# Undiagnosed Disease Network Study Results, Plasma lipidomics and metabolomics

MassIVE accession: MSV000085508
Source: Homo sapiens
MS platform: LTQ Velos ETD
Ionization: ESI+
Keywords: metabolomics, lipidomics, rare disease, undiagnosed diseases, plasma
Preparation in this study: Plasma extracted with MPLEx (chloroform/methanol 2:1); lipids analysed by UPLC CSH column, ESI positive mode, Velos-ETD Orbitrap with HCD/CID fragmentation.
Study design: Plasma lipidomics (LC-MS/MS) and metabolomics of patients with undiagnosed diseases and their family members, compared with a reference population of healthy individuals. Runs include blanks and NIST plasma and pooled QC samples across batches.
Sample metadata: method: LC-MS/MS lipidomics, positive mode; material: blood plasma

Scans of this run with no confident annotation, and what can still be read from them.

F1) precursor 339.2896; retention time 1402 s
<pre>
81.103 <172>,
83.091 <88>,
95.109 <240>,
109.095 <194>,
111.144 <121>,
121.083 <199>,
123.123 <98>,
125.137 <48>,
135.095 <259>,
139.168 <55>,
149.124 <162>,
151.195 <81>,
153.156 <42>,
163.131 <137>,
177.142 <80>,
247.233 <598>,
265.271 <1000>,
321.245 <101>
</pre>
Composition C21H39O3+; not identified further. A better scan would help confirm this. Some main peaks are unassigned, so the spectrum may be mixed.

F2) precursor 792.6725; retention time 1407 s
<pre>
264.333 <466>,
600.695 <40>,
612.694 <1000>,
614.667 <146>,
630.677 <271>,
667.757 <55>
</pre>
Composition C48H90NO7+; not identified further. A better scan would help confirm this. Some main peaks are unassigned, so the spectrum may be mixed.

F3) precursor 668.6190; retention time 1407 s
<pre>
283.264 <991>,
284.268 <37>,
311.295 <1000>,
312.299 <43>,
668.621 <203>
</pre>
Tentative composition C41H82NO5+.
Annotated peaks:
- 283.264 = C18H35O2+
- 311.295 = C20H39O2+
- 668.621 = C41H82NO5+ (precursor)

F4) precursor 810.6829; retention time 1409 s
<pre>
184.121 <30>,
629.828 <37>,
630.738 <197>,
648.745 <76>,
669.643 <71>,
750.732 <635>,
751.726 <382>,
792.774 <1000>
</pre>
Tentative composition C48H92NO8+. A better scan would help confirm this. Some main peaks are unassigned, so the spectrum may be mixed.

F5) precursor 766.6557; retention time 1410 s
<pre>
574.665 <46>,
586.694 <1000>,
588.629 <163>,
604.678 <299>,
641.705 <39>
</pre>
Composition C46H88NO7+; not identified further. A better scan would help confirm this. Some main peaks are unassigned, so the spectrum may be mixed.

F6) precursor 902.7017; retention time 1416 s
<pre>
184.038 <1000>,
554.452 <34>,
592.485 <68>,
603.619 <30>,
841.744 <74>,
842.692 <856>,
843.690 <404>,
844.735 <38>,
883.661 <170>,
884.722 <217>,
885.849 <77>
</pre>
Tentative composition C54H97NO7P+. A better scan would help confirm this.

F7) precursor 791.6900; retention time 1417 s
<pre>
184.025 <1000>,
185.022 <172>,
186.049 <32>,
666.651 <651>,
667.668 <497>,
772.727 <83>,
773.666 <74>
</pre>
Tentative composition C45H94N2O6P+. What was isolated is the M+2 isotope of that ion.

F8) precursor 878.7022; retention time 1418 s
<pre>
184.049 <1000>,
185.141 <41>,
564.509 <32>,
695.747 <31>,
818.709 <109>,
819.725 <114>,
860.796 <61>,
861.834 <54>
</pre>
Tentative composition C52H97NO7P+. A better scan would help confirm this.

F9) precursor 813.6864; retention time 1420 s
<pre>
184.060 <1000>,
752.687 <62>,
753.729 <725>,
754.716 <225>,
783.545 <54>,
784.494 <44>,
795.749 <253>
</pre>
Tentative composition C47H94N2O6P+. A better scan would help confirm this.

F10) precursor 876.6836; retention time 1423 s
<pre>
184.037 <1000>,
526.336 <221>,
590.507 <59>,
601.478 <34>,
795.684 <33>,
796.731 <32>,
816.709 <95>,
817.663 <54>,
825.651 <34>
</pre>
Likely the lipid PC O-44:6 (C52H94NO7P, [M+H]+). A better scan would help confirm this.
Annotated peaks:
- 184.037 = C4H11NO5P+

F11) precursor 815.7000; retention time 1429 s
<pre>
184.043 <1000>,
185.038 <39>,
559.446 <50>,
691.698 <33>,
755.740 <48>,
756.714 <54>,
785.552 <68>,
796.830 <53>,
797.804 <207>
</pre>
Composition C47H96N2O6P+; not identified further. A better scan would help confirm this.

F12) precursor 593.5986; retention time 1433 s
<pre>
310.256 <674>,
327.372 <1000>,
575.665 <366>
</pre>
Tentative composition C38H77N2O2+. A better scan would help confirm this.

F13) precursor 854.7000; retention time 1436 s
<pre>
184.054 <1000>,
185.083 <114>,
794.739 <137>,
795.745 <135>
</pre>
Tentative composition C50H97NO7P+. A better scan would help confirm this.

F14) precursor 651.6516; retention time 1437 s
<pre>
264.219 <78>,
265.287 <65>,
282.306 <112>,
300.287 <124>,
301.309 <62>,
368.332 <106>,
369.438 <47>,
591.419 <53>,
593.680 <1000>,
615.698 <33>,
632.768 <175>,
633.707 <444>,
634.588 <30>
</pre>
Likely inorganic or metal-containing ion. A better scan would help confirm this.

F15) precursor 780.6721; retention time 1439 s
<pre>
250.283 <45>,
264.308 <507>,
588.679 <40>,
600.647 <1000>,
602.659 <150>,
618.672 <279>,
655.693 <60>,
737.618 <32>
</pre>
Likely formula C47H91NO8 ([M+H-H2O]+, ion C47H90NO7+). Likely class: Sphingolipids. A better scan would help confirm this.
Annotated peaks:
- 600.647 = C42H82N+
- 602.659 = C42H84N+

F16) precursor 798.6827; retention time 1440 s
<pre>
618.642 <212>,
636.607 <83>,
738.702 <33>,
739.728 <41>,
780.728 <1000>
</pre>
Composition C47H92NO8+; not identified further. A better scan would help confirm this. Some main peaks are unassigned, so the spectrum may be mixed.

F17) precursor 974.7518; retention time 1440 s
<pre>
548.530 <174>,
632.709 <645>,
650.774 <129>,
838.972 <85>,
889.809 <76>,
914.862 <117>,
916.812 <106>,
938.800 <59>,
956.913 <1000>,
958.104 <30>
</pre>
Tentative composition C54H104NO13+. A better scan would help confirm this.

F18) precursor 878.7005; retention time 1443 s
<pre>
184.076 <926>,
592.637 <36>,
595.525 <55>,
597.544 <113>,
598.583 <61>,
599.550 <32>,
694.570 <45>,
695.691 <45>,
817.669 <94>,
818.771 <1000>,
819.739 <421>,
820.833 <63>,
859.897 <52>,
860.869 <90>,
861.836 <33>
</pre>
Tentative composition C52H97NO7P+.

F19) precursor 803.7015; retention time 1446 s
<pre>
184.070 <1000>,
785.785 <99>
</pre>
Tentative composition C46H96N2O6P+. A better scan would help confirm this.

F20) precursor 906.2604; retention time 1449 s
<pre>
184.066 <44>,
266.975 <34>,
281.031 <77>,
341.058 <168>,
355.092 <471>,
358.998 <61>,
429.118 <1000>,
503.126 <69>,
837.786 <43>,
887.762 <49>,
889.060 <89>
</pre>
Likely siloxane background ion. A better scan would help confirm this.

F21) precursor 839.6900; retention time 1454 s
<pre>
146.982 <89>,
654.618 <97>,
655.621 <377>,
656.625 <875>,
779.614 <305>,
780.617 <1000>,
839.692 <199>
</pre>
Tentative composition C47H95N2NaO6P+. What was isolated is the M+2 isotope of that ion.

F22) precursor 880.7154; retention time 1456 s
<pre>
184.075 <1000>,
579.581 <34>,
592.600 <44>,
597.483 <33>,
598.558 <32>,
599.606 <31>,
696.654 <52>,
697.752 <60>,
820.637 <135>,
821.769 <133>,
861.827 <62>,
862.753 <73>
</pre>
Likely the lipid PC O-44:4 (C52H98NO7P, [M+H]+).
Annotated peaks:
- 184.075 = C12H10NO+
- 820.637 = C49H89O7P+•

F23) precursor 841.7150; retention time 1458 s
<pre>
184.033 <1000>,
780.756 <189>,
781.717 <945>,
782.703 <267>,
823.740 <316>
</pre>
Composition C49H98N2O6P+; not identified further. A better scan would help confirm this.

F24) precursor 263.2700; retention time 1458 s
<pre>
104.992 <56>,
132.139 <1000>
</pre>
Tentative composition C14H35N2O2+.
Annotated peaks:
- 132.139 = C7H18NO+

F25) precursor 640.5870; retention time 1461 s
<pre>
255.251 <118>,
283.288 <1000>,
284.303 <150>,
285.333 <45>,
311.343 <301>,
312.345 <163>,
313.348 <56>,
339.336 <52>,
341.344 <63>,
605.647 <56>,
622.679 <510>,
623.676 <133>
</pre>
Tentative composition C39H78NO5+.
